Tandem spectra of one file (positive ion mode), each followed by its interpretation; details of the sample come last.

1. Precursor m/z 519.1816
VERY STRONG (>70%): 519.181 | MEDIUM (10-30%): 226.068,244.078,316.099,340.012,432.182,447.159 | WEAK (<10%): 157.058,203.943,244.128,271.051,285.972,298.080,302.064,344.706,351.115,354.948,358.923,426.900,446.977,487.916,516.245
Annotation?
Best ion formula, uncertain: C19H32N2NaO13+. Another ion of the same compound would help confirm this. Confidence 0.70. tR 0.8 min.
Fragment ions: 157.058 C4H10N2NaO3+ | 226.068 C8H13NNaO5+ | 244.078 C8H15NNaO6+ | 302.064 C12H14O9+• | 316.099 C11H19NNaO8+ | 340.012 C7H11NNaO13+ | 351.115 C14H20N2NaO7+ | 432.182 C17H31NNaO10+ loss of C2HNO3 | 519.181 precursor

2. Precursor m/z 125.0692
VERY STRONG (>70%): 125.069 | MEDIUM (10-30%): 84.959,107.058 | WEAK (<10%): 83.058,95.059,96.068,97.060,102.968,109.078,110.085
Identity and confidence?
Neutral losses: H2O to 107.058, CH2O to 95.059, C2H2O to 83.058. Formula: undetermined. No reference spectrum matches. tR 1.2 min.

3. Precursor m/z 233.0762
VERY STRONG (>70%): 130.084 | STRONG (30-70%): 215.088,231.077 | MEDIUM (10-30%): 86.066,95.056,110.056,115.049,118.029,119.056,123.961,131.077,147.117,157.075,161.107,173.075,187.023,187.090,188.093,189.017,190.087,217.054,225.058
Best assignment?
Formula: undetermined. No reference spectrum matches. tR 2.0 min.

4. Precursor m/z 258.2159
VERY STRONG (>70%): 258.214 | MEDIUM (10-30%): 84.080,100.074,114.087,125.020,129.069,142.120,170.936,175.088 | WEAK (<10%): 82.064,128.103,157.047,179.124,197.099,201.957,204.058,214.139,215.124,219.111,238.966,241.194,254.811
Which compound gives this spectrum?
Fragments with one fitting formula: 84.080 C5H10N+. Commonly read as 84.080 (lysine or pipecolate immonium), though other structures fit. Formula: undetermined. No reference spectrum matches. tR 2.1 min.

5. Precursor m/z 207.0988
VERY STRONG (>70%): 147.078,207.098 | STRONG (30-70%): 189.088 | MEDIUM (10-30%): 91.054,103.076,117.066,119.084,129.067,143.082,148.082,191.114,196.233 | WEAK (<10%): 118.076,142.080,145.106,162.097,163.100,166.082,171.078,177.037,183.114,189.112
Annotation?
Best ion formula, uncertain: C10H16NaO3+. Confidence 0.86. tR 2.4 min.
Fragment ions: 91.054 C7H7+ | 147.078 C8H12NaO+ loss of C2H4O2 | 189.088 C10H14NaO2+ loss of H2O | 207.098 precursor

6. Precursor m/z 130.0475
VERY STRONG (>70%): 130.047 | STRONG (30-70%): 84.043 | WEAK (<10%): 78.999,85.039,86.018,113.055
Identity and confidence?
Neutral losses: CH2O2 to 84.043. Fragments with one fitting formula: 85.039 C3H5N2O+. Formula: undetermined. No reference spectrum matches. tR 2.5 min.

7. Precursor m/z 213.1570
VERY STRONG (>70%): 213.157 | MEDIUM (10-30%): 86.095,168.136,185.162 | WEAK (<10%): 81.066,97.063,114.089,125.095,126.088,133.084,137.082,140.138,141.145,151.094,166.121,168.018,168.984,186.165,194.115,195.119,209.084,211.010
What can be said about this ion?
Neutral losses: CO to 185.162, CH3NO to 168.136. Formula: undetermined. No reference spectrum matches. tR 3.2 min.

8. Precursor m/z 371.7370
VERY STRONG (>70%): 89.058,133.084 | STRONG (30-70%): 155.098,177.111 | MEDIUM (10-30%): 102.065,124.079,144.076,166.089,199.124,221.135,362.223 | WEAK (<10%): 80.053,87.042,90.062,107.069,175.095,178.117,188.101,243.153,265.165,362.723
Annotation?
Fragments with one fitting formula: 144.076 C5H10N3O2+, 102.065 C3H8N3O+. Formula: undetermined. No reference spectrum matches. tR 3.3 min.

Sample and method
Species: Homo sapiens
MS platform: maXis
Preparation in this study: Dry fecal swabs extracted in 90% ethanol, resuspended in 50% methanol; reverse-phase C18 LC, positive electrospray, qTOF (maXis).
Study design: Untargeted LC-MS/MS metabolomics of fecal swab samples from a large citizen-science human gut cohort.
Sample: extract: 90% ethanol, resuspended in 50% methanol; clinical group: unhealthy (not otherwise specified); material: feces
Data set: AmericanGut3K dataset
